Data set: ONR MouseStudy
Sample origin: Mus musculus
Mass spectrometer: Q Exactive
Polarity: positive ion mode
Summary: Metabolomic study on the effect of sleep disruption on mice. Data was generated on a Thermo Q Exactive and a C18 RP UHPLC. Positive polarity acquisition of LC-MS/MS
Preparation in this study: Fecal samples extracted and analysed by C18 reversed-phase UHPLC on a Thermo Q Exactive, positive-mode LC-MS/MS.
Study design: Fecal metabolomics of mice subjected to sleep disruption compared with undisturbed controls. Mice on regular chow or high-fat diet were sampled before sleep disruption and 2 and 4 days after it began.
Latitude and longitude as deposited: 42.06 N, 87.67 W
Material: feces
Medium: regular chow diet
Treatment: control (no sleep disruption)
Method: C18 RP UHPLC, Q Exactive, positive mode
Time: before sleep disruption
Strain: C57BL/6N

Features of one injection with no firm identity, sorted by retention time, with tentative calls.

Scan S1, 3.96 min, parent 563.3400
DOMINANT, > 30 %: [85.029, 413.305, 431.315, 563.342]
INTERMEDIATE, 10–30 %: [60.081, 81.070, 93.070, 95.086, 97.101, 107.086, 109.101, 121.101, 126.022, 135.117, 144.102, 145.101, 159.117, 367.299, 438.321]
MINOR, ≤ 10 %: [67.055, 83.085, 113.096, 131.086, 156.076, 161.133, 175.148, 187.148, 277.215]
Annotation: Low-mass fragments fit 161.133 C12H17+, 159.117 C12H15+, 145.101 C11H13+, 135.117 C10H15+, 131.086 C10H11+, 121.101 C9H13+, 109.101 C8H13+, 107.086 C8H11+, 97.101 C7H13+, 95.086 C7H11+, 93.070 C7H9+, 85.029 C4H5O2+, 83.085 C6H11+, 81.070 C6H9+, 67.055 C5H7+, 60.081 C3H10N+. Commonly read as 85.029 (the acylcarnitine marker), though other structures fit. No confident formula. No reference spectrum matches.

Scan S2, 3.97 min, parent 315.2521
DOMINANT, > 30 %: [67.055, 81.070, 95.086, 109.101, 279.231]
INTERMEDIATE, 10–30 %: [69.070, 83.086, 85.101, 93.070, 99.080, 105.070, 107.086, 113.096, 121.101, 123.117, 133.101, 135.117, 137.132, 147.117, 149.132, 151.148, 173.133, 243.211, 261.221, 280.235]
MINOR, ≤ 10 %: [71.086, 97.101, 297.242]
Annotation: Likely formula C18H34O4 ([M+H]+, ion C18H35O4+). Likely class: Fatty Acyls. (p = 0.92).
Peaks: m/z 297.242 C18H33O3+ (loss of H2O); m/z 279.231 C18H31O2+ (loss of 2 H2O); m/z 261.221 C18H29O+ (loss of 3 H2O); m/z 243.211 C18H27+ (loss of H8O4); m/z 173.133 C13H17+; m/z 151.148 C11H19+; m/z 149.132 C11H17+; m/z 147.117 C11H15+; m/z 137.132 C10H17+; m/z 135.117 C10H15+; m/z 133.101 C10H13+; m/z 123.117 C9H15+; m/z 121.101 C9H13+; m/z 113.096 C7H13O+; m/z 109.101 C8H13+; m/z 107.086 C8H11+; m/z 105.070 C8H9+; m/z 99.080 C6H11O+; m/z 97.101 C7H13+; m/z 95.086 C7H11+; m/z 93.070 C7H9+; m/z 85.101 C6H13+; m/z 83.086 C6H11+; m/z 81.070 C6H9+; m/z 71.086 C5H11+; m/z 69.070 C5H9+; m/z 67.055 C5H7+

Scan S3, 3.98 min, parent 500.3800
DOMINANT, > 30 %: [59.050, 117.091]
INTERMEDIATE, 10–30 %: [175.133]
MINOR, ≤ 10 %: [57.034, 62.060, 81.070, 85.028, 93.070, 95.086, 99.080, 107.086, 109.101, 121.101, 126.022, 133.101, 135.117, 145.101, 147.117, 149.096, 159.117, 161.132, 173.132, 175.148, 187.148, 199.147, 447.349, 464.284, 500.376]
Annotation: Tentatively PPG (8), CC(O)COC(C)COC(C)COC(C)COC(C)COC(C)COC(C)COC(C)CO (C24H50O9, [M+NH4]+). Likely class: Organooxygen compounds. (p = 0.67).
Peaks: m/z 500.376 C24H54NO9+ (precursor); m/z 187.148 C14H19+; m/z 175.148 C13H19+; m/z 175.133 C9H19O3+; m/z 173.132 C13H17+; m/z 161.132 C12H17+; m/z 159.117 C12H15+; m/z 147.117 C11H15+; m/z 145.101 C11H13+; m/z 135.117 C10H15+; m/z 133.101 C10H13+; m/z 121.101 C9H13+; m/z 117.091 C6H13O2+; m/z 109.101 C8H13+; m/z 107.086 C8H11+; m/z 99.080 C6H11O+; m/z 95.086 C7H11+; m/z 81.070 C6H9+; m/z 59.050 C3H7O+; m/z 57.034 C3H5O+
Possible structures for C24H50O9 [M+NH4]+ (probability): PPG (8), CC(O)COC(C)COC(C)COC(C)COC(C)COC(C)COC(C)COC(C)CO, p=67%; CC(O)COC(C)COC(C)COC(C)COCC(C)OCC(C)OCC(C)OCC(C)O, p=6%; none of these, p=27%

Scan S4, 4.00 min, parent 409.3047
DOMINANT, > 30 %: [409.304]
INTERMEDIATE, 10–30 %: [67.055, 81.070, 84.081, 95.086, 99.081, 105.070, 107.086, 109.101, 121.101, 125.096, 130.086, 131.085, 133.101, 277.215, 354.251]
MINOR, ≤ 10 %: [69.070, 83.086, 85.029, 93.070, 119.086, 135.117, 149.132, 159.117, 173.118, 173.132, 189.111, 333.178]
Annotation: Tentative formulas, best first: C23H41N2O4+ (100% of fragment height). Top candidate: [M+H]+ of C23H40N2O4. If C23H41N2O4+: assigned ions: 277.215 C18H29O2+, 189.111 C9H17O4+, 173.132 C13H17+, 173.118 C9H17O3+, 159.117 C12H15+, 149.132 C11H17+, 135.117 C10H15+, 133.101 C10H13+, 131.085 C10H11+, 130.086 C6H12NO2+, 125.096 C8H13O+, 121.101 C9H13+, 119.086 C9H11+, 109.101 C8H13+, 107.086 C8H11+, 105.070 C8H9+, 99.081 C6H11O+, 95.086 C7H11+, 93.070 C7H9+, 85.029 C4H5O2+, 84.081 C5H10N+, 83.086 C6H11+, 81.070 C6H9+, 69.070 C5H9+, 67.055 C5H7+. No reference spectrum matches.

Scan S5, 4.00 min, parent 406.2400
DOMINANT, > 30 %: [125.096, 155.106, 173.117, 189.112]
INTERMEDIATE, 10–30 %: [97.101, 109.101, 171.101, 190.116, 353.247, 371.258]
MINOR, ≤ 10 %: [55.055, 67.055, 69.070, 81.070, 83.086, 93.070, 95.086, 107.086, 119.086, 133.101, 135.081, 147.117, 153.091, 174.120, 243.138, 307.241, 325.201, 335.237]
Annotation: Tentative composition C19H36NO8+. A better scan would help confirm this. (p = 0.58).
Peaks: m/z 325.201 C18H29O5+ (loss of CH7NO3); m/z 243.138 C16H19O2+; m/z 189.112 C9H17O4+; m/z 173.117 C9H17O3+; m/z 171.101 C9H15O3+; m/z 155.106 C9H15O2+; m/z 153.091 C9H13O2+; m/z 147.117 C11H15+; m/z 135.081 C9H11O+; m/z 133.101 C10H13+; m/z 125.096 C8H13O+; m/z 119.086 C9H11+; m/z 109.101 C8H13+; m/z 107.086 C8H11+; m/z 97.101 C7H13+; m/z 95.086 C7H11+; m/z 93.070 C7H9+; m/z 83.086 C6H11+; m/z 81.070 C6H9+; m/z 69.070 C5H9+; m/z 67.055 C5H7+; m/z 55.055 C4H7+
Possible structures for C19H32O8 [M+NH4]+ (probability): 9-(8-carboxyoctanoyloxymethoxy)-9-oxononanoic acid, O=C(O)CCCCCCCC(=O)OCOC(=O)CCCCCCCC(=O)O, p=11%; none of these, p=89%

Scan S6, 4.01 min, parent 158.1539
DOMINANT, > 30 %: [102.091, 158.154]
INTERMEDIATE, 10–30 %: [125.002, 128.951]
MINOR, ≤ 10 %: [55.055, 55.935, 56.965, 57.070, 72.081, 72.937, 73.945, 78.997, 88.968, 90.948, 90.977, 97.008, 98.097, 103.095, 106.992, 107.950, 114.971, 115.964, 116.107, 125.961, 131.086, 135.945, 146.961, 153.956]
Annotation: Likely formula C9H19NO ([M+H]+, ion C9H20NO+).

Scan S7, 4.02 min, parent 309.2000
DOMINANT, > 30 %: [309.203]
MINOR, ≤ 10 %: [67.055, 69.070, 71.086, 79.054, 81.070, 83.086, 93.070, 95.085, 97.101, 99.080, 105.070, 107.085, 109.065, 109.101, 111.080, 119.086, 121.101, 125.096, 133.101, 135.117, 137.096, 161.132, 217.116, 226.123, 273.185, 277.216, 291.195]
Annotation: Low-mass fragments fit 161.132 C12H17+, 135.117 C10H15+, 133.101 C10H13+, 121.101 C9H13+, 119.086 C9H11+, 109.101 C8H13+, 107.085 C8H11+, 105.070 C8H9+, 97.101 C7H13+, 95.085 C7H11+, 93.070 C7H9+, 83.086 C6H11+, 81.070 C6H9+, 79.054 C6H7+, 71.086 C5H11+, 69.070 C5H9+, 67.055 C5H7+. No confident formula. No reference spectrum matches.

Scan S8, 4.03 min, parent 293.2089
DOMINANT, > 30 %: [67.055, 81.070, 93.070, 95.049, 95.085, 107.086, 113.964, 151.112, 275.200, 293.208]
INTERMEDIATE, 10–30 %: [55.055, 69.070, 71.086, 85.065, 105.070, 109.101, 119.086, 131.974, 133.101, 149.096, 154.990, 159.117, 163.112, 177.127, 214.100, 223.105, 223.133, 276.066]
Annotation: Low-mass fragments fit 133.101 C10H13+, 109.101 C8H13+, 105.070 C8H9+, 95.085 C7H11+, 93.070 C7H9+, 81.070 C6H9+, 71.086 C5H11+, 69.070 C5H9+, 67.055 C5H7+, 55.055 C4H7+. No confident formula. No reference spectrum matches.

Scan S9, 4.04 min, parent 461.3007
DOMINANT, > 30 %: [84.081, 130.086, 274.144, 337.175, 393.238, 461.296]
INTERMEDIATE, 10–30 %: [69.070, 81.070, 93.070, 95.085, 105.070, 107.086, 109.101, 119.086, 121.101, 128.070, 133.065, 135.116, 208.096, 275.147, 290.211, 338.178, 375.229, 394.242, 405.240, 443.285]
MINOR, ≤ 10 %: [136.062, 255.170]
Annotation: Likely formula C26H40N2O5 ([M+H]+, ion C26H41N2O5+). (p = 0.87).
Peaks: m/z 461.296 C26H41N2O5+ (precursor); m/z 405.240 C22H33N2O5+ (loss of C4H8); m/z 393.238 C21H33N2O5+ (loss of C5H8); m/z 337.175 C17H25N2O5+; m/z 290.211 C18H28NO2+; m/z 274.144 C16H20NO3+; m/z 255.170 C13H23N2O3+; m/z 208.096 C11H14NO3+; m/z 135.116 C10H15+; m/z 133.065 C9H9O+; m/z 130.086 C6H12NO2+; m/z 128.070 C6H10NO2+; m/z 121.101 C9H13+; m/z 119.086 C9H11+; m/z 109.101 C8H13+; m/z 107.086 C8H11+; m/z 105.070 C8H9+; m/z 95.085 C7H11+; m/z 93.070 C7H9+; m/z 84.081 C5H10N+; m/z 81.070 C6H9+; m/z 69.070 C5H9+

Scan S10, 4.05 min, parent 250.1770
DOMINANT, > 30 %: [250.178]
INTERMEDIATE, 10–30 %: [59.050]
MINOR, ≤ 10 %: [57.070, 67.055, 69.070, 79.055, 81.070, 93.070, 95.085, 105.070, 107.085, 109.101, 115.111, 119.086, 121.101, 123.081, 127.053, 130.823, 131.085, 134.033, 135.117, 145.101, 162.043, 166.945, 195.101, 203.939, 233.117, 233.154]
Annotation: Tentatively 13-aminotridec-8-enoic acid, NCCCCC=CCCCCCCC(=O)O or a related isomer (C13H25NO2, [M+Na]+). Likely class: Fatty Acyls. Another ion of the same compound would help confirm this. (p = 0.61).
Peaks: m/z 250.178 C13H25NNaO2+ (precursor); m/z 145.101 C11H13+; m/z 135.117 C10H15+; m/z 123.081 C8H11O+; m/z 121.101 C9H13+; m/z 119.086 C9H11+; m/z 115.111 C7H15O+; m/z 109.101 C8H13+; m/z 107.085 C8H11+; m/z 95.085 C7H11+; m/z 93.070 C7H9+; m/z 81.070 C6H9+; m/z 69.070 C5H9+; m/z 67.055 C5H7+; m/z 59.050 C3H7O+; m/z 57.070 C4H9+

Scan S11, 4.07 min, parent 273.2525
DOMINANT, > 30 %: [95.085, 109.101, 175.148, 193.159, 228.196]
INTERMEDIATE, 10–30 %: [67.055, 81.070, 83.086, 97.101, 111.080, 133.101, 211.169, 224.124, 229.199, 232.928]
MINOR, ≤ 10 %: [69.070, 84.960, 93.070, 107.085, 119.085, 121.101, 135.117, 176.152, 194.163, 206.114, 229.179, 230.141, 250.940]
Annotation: Neutral losses: C2H7N to 228.196. Low-mass fragments fit 97.101 C7H13+, 83.086 C6H11+, 69.070 C5H9+, 67.055 C5H7+. No confident formula. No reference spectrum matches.

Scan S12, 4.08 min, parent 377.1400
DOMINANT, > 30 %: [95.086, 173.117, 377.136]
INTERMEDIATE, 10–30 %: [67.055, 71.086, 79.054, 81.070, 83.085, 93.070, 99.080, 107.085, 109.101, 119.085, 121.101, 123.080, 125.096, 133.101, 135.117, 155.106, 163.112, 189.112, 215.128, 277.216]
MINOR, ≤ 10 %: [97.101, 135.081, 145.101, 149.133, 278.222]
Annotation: Low-mass fragments fit 149.133 C11H17+, 145.101 C11H13+, 135.117 C10H15+, 135.081 C9H11O+, 133.101 C10H13+, 121.101 C9H13+, 119.085 C9H11+, 109.101 C8H13+, 107.085 C8H11+, 97.101 C7H13+, 95.086 C7H11+, 93.070 C7H9+, 83.085 C6H11+, 81.070 C6H9+, 79.054 C6H7+, 71.086 C5H11+, 67.055 C5H7+. Tentative formulas, best first: C23H21O5+ (95% of fragment height). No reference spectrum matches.

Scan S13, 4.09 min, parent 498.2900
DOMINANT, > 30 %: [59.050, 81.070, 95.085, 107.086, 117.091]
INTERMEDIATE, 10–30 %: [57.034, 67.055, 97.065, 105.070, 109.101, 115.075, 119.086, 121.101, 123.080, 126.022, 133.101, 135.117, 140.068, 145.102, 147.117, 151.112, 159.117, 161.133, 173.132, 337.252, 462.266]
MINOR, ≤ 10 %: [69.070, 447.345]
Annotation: Likely formula C26H43NO6S ([M+H]+, ion C26H44NO6S+). (p = 0.72).
Peaks: m/z 462.266 C26H40NO4S+ (loss of 2 H2O); m/z 337.252 C24H33O+; m/z 173.132 C13H17+; m/z 161.133 C12H17+; m/z 159.117 C12H15+; m/z 151.112 C10H15O+; m/z 147.117 C11H15+; m/z 145.102 C11H13+; m/z 135.117 C10H15+; m/z 133.101 C10H13+; m/z 126.022 C2H8NO3S+; m/z 123.080 C8H11O+; m/z 121.101 C9H13+; m/z 119.086 C9H11+; m/z 117.091 C6H13O2+; m/z 115.075 C6H11O2+; m/z 109.101 C8H13+; m/z 107.086 C8H11+; m/z 105.070 C8H9+; m/z 97.065 C6H9O+; m/z 95.085 C7H11+; m/z 81.070 C6H9+; m/z 69.070 C5H9+; m/z 67.055 C5H7+; m/z 59.050 C3H7O+; m/z 57.034 C3H5O+

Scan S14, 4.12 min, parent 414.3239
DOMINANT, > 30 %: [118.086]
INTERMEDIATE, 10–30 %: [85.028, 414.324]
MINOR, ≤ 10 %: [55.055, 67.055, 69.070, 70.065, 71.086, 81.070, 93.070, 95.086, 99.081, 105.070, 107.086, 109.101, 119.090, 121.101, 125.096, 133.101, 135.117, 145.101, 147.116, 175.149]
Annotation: Tentative composition C23H44NO5+. A better scan would help confirm this. (p = 0.73).
Peaks: m/z 414.324 C23H44NO5+ (precursor); m/z 118.086 C5H12NO2+; m/z 109.101 C8H13+; m/z 95.086 C7H11+; m/z 85.028 C4H5O2+; m/z 81.070 C6H9+

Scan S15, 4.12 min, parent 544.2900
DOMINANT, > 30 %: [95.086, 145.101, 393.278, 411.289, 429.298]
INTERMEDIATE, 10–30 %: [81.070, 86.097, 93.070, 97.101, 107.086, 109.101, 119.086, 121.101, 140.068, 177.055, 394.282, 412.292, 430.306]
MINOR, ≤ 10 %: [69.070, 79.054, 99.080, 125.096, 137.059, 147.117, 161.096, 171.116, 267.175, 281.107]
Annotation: The ion is C27H46NO8S+. A better scan would help confirm this.

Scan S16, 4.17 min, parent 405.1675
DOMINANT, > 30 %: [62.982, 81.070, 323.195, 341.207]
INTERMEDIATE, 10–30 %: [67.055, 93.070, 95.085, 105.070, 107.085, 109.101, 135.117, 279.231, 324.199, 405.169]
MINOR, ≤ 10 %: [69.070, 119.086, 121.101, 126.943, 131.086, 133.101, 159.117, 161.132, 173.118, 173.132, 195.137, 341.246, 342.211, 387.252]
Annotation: Low-mass fragments fit 173.132 C13H17+, 161.132 C12H17+, 159.117 C12H15+, 135.117 C10H15+, 133.101 C10H13+, 121.101 C9H13+, 119.086 C9H11+, 109.101 C8H13+, 107.085 C8H11+, 105.070 C8H9+, 95.085 C7H11+, 93.070 C7H9+, 81.070 C6H9+, 69.070 C5H9+, 67.055 C5H7+. No confident formula. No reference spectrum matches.

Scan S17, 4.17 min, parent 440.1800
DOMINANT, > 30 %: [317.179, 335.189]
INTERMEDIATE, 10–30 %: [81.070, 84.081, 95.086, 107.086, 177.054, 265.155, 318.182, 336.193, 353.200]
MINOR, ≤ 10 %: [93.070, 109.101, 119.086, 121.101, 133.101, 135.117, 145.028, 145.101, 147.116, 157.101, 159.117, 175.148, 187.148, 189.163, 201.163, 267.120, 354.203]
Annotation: Low-mass fragments fit 159.117 C12H15+, 147.116 C11H15+, 145.101 C11H13+, 135.117 C10H15+, 133.101 C10H13+, 121.101 C9H13+, 119.086 C9H11+, 109.101 C8H13+, 107.086 C8H11+, 95.086 C7H11+, 93.070 C7H9+, 84.081 C5H10N+, 81.070 C6H9+. Tentative formulas, best first: C23H26N3O6+ (95% of fragment height). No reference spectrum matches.

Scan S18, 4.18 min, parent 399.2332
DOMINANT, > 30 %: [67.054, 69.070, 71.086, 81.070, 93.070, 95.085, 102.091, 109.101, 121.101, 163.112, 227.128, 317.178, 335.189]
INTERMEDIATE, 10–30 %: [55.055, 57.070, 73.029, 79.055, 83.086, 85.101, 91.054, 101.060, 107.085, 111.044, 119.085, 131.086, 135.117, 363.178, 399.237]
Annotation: Low-mass fragments fit 135.117 C10H15+, 131.086 C10H11+, 121.101 C9H13+, 119.085 C9H11+, 109.101 C8H13+, 107.085 C8H11+, 95.085 C7H11+, 93.070 C7H9+, 91.054 C7H7+, 85.101 C6H13+, 83.086 C6H11+, 81.070 C6H9+, 79.055 C6H7+, 73.029 C3H5O2+, 71.086 C5H11+, 69.070 C5H9+, 67.054 C5H7+, 57.070 C4H9+, 55.055 C4H7+. Commonly read as 91.054 (benzyl or tropylium), though other structures fit. No confident formula. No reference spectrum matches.

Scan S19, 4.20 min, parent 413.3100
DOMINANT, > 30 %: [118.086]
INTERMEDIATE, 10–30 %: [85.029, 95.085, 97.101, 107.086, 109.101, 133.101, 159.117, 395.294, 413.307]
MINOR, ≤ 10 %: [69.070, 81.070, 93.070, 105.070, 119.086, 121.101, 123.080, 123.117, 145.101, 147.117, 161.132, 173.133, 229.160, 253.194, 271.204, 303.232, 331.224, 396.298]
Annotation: Low-mass fragments fit 161.132 C12H17+, 159.117 C12H15+, 147.117 C11H15+, 145.101 C11H13+, 133.101 C10H13+, 121.101 C9H13+, 119.086 C9H11+, 118.086 C5H12NO2+, 109.101 C8H13+, 107.086 C8H11+, 105.070 C8H9+, 97.101 C7H13+, 95.085 C7H11+, 93.070 C7H9+, 85.029 C4H5O2+, 81.070 C6H9+. No confident formula. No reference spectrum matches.
